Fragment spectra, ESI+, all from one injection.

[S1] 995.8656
++++, >70%	910.783 [C58H104NO6+ (C5H11N lost)], 995.874 [C63H115N2O6+ (precursor)]
+, <10%	59.063, 674.622, 913.783, 913.808, 935.788, 935.818, 951.773, 978.863
Tentative composition C63H115N2O6+. Another ion of the same compound would help confirm this. Estimated probability 0.56. It comes off at 655 s.

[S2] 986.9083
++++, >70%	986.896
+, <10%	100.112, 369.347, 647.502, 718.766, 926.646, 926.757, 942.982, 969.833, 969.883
Tentative composition C63H120NO6+. It comes off at 657 s.

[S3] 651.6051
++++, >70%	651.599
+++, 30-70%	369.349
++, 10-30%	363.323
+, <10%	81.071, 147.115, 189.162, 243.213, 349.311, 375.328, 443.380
Fragments with one fitting formula: 81.071 C6H9+. Candidate ion formulas, none certain: C40H79N2O4+ (score 0.15, explains 64%). It comes off at 658 s.

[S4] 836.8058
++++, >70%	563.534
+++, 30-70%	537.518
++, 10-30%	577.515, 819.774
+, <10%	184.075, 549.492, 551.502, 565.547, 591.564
Ion formula C53H106NO5+; adduct and structure open. A better scan would help confirm this. Some main peaks are unassigned, so the spectrum may be mixed. It comes off at 663 s.

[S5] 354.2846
++++, >70%	354.284 [C17H40NO6+ (precursor)]
+++, 30-70%	103.076 [C5H11O2+]
++, 10-30%	59.052, 175.133 [C9H19O3+]
+, <10%	87.045, 163.136, 195.039, 233.987, 294.008, 319.260
Likely formula C17H36O6 ([M+NH4]+, ion C17H40NO6+). Likely class: Organooxygen compounds. A better scan would help confirm this. Estimated probability 0.85. It comes off at 666 s.
Candidates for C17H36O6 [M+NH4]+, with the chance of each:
CCCCOCCOCCOCOCCOCCOCCCC, p=0.34
not listed, p=0.66

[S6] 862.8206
++++, >70%	563.526, 589.547
+++, 30-70%	565.552 [C37H73O3+], 577.516 [C37H69O4+], 591.560
++, 10-30%	575.501, 603.534, 845.781
+, <10%	561.516, 605.546 [C39H73O4+]
Tentative composition C55H108NO5+. Another ion of the same compound would help confirm this. Estimated probability 0.73. It comes off at 666 s.

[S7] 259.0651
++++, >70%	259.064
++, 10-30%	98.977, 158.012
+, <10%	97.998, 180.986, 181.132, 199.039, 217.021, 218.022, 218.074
Likely iron adduct ion: FeC13H17NO+. Estimated probability 0.67. It comes off at 668 s.

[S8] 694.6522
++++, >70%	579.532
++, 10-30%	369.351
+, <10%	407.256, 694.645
Tentative composition C47H84NO2+. A better scan would help confirm this. It comes off at 669 s.

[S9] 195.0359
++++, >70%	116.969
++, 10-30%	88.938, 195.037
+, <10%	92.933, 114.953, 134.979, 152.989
Likely inorganic or metal-containing ion. Estimated probability 0.80. It comes off at 671 s.

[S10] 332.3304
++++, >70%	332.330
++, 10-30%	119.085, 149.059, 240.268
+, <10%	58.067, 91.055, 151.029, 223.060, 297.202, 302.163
Ion formula C23H42N+; adduct and structure open. It comes off at 671 s.

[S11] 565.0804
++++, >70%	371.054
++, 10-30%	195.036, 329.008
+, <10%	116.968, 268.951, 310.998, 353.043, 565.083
Candidate ion formulas, none certain: C27H22N2O8PS+ (score 0.11, explains 96%). It comes off at 672 s.

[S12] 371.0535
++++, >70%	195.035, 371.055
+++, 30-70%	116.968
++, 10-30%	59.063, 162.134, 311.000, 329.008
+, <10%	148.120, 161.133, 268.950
Likely metal adduct ion. A better scan would help confirm this. Estimated probability 0.75. It comes off at 673 s.

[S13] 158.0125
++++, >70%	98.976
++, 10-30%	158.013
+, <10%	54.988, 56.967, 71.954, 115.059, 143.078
Likely inorganic or metal-containing ion. Estimated probability 0.80. It comes off at 678 s.

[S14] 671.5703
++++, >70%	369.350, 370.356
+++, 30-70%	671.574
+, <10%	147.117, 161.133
A weak lead: CE 18:2, C45H76O2, [M+Na]+. Estimated probability 0.53. It comes off at 680 s.

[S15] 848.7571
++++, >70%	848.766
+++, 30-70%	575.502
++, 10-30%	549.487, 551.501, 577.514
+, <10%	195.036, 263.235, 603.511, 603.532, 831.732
Tentative composition C53H100NO6+. It comes off at 680 s.

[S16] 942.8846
++++, >70%	645.615 [C43H81O3+]
+++, 30-70%	643.600 [C43H79O3+], 647.625, 669.615 [C45H81O3+], 925.853 [C61H113O5+ (NH3 lost)]
++, 10-30%	369.351 [C27H45+], 599.502, 671.627
+, <10%	619.596, 939.826
Tentative composition C61H116NO5+. Estimated probability 0.58. It comes off at 682 s.

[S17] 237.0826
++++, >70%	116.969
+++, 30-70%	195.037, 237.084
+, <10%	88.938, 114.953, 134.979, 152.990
Likely calcium adduct ion: CaC8H21O3S+. Estimated probability 0.93. It comes off at 684 s.

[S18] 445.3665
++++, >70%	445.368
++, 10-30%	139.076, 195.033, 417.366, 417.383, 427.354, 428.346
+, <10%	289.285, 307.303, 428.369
Tentative composition C29H49O3+. It comes off at 684 s.

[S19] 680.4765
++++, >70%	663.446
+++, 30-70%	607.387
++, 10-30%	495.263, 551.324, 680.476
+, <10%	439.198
Ion formula C42H67NO4P+; adduct and structure open. It comes off at 687 s.

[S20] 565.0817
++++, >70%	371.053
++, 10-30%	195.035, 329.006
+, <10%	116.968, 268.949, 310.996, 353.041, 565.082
Candidate ion formulas, none certain: C27H22N2O8PS+ (score 0.13, explains 100%). It comes off at 692 s.

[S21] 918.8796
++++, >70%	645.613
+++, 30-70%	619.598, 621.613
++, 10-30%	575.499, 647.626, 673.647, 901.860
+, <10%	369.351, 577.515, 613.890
Tentative composition C59H116NO5+. A better scan would help confirm this. It comes off at 696 s.

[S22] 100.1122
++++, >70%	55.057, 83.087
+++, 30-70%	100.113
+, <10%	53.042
Ion formula C6H14N+; adduct and structure open. It comes off at 697 s.

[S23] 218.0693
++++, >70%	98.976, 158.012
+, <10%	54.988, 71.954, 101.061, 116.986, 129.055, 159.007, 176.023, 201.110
Likely calcium adduct ion: CaC7H16NO4+. Estimated probability 0.62. It comes off at 697 s.

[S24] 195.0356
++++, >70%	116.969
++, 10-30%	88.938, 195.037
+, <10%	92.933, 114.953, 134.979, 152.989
Likely inorganic or metal-containing ion. Estimated probability 0.80. It comes off at 699 s.

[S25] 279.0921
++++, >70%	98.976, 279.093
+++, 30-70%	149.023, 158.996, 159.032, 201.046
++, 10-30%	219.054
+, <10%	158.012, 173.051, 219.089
Ion formula C18H16OP+; adduct and structure open. Some main peaks are unassigned, so the spectrum may be mixed. It comes off at 706 s.

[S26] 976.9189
++++, >70%	976.918
++, 10-30%	577.518, 677.643, 703.656
+, <10%	591.532, 605.548, 675.627, 689.646, 691.661, 705.672
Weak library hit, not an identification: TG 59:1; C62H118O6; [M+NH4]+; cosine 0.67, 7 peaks. It comes off at 708 s.

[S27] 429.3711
++++, >70%	429.370 [C29H49O2+ (precursor)]
++, 10-30%	165.091 [C10H13O2+], 371.054
+, <10%	149.096 [C10H13O+], 163.112 [C11H15O+], 177.091 [C11H13O2+], 191.107 [C12H15O2+], 195.036, 205.122 [C13H17O2+], 383.330 [C27H43O+ (C2H6O lost)]
Likely formula C29H48O2 ([M+H]+, ion C29H49O2+). Likely class: Prenol lipids. Estimated probability 0.82. It comes off at 729 s.
Candidates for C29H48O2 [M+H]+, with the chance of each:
Cc1c(C)c2c(c(C)c1O)CCC(C)(C=CCC(C)CCCC(C)CCCC(C)C)O2, p=0.25
C=C(C)C(CCC(C)CCCC(C)C)CCC1(C)CCc2c(C)c(O)c(C)c(C)c2O1, p=0.03
not listed, p=0.72

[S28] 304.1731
++++, >70%	113.060 [C6H9O2+]
++, 10-30%	287.148 [C14H23O6+ (NH3 lost)], 304.176 [C14H26NO6+ (precursor)]
+, <10%	69.035, 111.118, 183.953, 199.169, 262.982, 287.222
[M+NH4]+ of C14H22O6, probably C=C(C)C(=O)OCCOCCOCCOC(=O)C(=C)C. Likely class: Carboxylic acids and derivatives. Estimated probability 0.79. It comes off at 749 s.
Candidates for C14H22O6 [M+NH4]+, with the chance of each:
C=C(C)C(=O)OCCOCCOCCOC(=O)C(=C)C, p=0.79
not listed, p=0.21

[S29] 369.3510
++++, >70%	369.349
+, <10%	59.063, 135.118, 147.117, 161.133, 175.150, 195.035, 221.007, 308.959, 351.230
Ion formula C27H45+; adduct and structure open. It comes off at 790 s.

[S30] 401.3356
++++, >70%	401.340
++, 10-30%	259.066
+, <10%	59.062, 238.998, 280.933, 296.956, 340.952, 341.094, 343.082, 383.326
Precursor loses H2O to 383.326. It comes off at 801 s.

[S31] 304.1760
++++, >70%	113.060 [C6H9O2+]
++, 10-30%	287.149 [C14H23O6+ (NH3 lost)], 304.175 [C14H26NO6+ (precursor)]
+, <10%	69.035, 104.993, 111.116, 183.952, 199.169, 244.008, 262.982
[M+NH4]+ of C14H22O6, probably C=C(C)C(=O)OCCOCCOCCOC(=O)C(=C)C. Likely class: Carboxylic acids and derivatives. Estimated probability 0.79. It comes off at 829 s.
Candidates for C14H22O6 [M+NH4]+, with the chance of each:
C=C(C)C(=O)OCCOCCOCCOC(=O)C(=C)C, p=0.79
not listed, p=0.21

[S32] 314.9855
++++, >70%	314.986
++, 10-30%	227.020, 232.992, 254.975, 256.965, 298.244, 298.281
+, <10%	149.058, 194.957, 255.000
Likely metal adduct ion. Estimated probability 0.50. It comes off at 852 s.

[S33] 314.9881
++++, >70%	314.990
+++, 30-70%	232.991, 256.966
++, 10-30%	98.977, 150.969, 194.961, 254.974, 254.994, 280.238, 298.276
Likely metal adduct ion. Estimated probability 0.58. It comes off at 904 s.

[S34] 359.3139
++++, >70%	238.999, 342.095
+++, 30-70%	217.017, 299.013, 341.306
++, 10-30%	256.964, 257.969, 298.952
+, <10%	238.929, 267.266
Ion formula C21H43O4+; adduct and structure open. A better scan would help confirm this. It comes off at 924 s.

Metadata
Organism or sample type: Homo sapiens
Method: positive mode QTOF
Material: fasted plasma
Clinical group: bipolar disorder (type I)
Dataset: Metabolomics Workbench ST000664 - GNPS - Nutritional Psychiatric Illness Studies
